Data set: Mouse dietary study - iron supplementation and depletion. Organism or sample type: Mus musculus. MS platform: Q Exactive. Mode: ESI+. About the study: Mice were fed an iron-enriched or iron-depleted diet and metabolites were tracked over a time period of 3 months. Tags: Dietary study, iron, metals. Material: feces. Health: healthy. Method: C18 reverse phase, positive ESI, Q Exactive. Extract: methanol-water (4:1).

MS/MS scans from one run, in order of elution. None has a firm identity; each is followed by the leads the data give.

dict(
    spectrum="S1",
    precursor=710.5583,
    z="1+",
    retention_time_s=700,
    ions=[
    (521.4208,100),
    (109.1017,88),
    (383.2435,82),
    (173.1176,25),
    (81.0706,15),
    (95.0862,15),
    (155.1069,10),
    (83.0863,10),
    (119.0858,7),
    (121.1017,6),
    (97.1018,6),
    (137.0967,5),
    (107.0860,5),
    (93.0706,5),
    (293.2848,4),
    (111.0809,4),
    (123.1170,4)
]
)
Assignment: Candidate ion formulas, none certain: C41H76NO8+ 0.80. The first would be C41H75NO8 as [M+H]+. Under C41H76NO8+: fragments: 521.4208 C32H57O5+, 383.2435 C21H35O6+, 293.2848 C20H37O+, 173.1176 C9H17O3+, 155.1069 C9H15O2+, 137.0967 C9H13O+, 123.1170 C9H15+, 121.1017 C9H13+, 119.0858 C9H11+, 111.0809 C7H11O+, 109.1017 C8H13+, 107.0860 C8H11+, 97.1018 C7H13+, 95.0862 C7H11+, 93.0706 C7H9+, 83.0863 C6H11+, 81.0706 C6H9+. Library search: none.

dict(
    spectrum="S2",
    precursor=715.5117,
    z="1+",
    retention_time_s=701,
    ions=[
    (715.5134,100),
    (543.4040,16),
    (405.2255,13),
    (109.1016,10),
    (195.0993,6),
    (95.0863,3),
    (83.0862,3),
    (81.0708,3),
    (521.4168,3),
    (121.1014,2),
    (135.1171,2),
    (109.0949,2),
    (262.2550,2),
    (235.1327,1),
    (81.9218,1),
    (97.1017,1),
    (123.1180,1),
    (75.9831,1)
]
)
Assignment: Small ions: 135.1171 C10H15+, 121.1014 C9H13+, 109.1016 C8H13+, 97.1017 C7H13+, 95.0863 C7H11+, 83.0862 C6H11+. Formula: undetermined. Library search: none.

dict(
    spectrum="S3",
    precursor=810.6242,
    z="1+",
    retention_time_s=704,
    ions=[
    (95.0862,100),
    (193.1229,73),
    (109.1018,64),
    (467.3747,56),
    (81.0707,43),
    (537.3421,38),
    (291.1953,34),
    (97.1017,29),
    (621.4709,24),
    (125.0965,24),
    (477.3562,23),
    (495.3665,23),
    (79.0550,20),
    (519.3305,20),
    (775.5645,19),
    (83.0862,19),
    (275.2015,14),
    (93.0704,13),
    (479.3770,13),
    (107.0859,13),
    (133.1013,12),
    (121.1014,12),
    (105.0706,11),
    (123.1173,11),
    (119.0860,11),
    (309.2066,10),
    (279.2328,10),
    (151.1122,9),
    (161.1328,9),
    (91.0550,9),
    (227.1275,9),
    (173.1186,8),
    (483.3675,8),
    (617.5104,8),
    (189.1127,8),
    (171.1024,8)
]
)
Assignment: Small ions: 171.1024 C9H15O3+, 161.1328 C12H17+, 151.1122 C10H15O+, 133.1013 C10H13+, 125.0965 C8H13O+, 123.1173 C9H15+, 121.1014 C9H13+, 119.0860 C9H11+, 109.1018 C8H13+, 107.0859 C8H11+, 105.0706 C8H9+, 97.1017 C7H13+, 95.0862 C7H11+, 93.0704 C7H9+, 91.0550 C7H7+, 83.0862 C6H11+, 81.0707 C6H9+, 79.0550 C6H7+. Formula: undetermined. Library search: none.

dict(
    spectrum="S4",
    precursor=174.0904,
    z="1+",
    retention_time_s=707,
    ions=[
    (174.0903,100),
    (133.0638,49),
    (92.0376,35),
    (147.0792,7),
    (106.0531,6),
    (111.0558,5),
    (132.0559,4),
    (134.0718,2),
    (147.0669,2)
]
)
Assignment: Precursor loses HCN to 147.0792. Small ions: 134.0718 C7H8N3+, 132.0559 C7H6N3+. Formula: undetermined. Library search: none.

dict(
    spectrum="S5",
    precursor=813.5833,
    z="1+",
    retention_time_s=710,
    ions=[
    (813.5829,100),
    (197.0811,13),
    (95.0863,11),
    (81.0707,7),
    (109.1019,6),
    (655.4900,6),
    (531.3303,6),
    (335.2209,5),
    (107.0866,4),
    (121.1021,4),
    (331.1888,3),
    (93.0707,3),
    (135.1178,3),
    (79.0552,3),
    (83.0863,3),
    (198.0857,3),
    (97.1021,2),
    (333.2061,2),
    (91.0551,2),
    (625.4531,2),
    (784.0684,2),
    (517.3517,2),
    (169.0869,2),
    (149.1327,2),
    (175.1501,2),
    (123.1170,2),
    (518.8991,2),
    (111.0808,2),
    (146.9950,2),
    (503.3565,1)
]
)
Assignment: Small ions: 169.0869 C9H13O3+, 149.1327 C11H17+, 135.1178 C10H15+, 123.1170 C9H15+, 121.1021 C9H13+, 111.0808 C7H11O+, 109.1019 C8H13+, 95.0863 C7H11+, 93.0707 C7H9+, 91.0551 C7H7+, 83.0863 C6H11+, 81.0707 C6H9+. Possible markers: 91.0551 (benzyl or tropylium). Formula: undetermined. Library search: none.

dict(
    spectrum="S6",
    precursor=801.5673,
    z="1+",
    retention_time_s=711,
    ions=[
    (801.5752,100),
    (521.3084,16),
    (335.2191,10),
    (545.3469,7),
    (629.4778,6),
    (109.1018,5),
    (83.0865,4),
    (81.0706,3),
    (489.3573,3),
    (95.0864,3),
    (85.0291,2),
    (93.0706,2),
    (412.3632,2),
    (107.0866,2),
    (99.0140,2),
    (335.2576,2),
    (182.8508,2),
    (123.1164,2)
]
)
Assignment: Small ions: 109.1018 C8H13+, 95.0864 C7H11+, 93.0706 C7H9+, 85.0291 C4H5O2+, 81.0706 C6H9+. Formula: undetermined. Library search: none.

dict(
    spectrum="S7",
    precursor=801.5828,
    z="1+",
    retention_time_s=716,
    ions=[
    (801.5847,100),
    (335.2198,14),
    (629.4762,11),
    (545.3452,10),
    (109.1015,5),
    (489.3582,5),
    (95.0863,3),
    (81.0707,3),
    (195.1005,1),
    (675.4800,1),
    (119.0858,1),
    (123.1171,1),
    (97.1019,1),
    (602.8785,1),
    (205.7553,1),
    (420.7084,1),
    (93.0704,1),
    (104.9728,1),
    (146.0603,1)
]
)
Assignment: Small ions: 123.1171 C9H15+, 119.0858 C9H11+, 109.1015 C8H13+, 97.1019 C7H13+, 95.0863 C7H11+, 93.0704 C7H9+. Formula: undetermined. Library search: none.

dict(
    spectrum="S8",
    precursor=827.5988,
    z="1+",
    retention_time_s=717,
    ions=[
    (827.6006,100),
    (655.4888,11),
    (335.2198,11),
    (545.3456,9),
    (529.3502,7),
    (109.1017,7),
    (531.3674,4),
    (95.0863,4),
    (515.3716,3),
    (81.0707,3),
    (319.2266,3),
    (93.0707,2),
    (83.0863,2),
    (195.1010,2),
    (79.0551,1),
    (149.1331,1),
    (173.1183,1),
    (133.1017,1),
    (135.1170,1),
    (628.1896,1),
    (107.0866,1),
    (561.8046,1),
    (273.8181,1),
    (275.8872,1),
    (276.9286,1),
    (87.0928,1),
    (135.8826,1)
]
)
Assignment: Ion formula probably C48H84NaO9+. Estimated probability 0.61.
Peaks:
79.0551 C6H7+
81.0707 C6H9+
83.0863 C6H11+
93.0707 C7H9+
95.0863 C7H11+
107.0866 C8H11+
109.1017 C8H13+
133.1017 C10H13+
135.1170 C10H15+
149.1331 C11H17+
173.1183 C9H17O3+
335.2198 C18H32NaO4+
515.3716 C30H52NaO5+
529.3502 C30H50NaO6+
531.3674 C30H52NaO6+
545.3456 C30H50NaO7+
827.6006 precursor
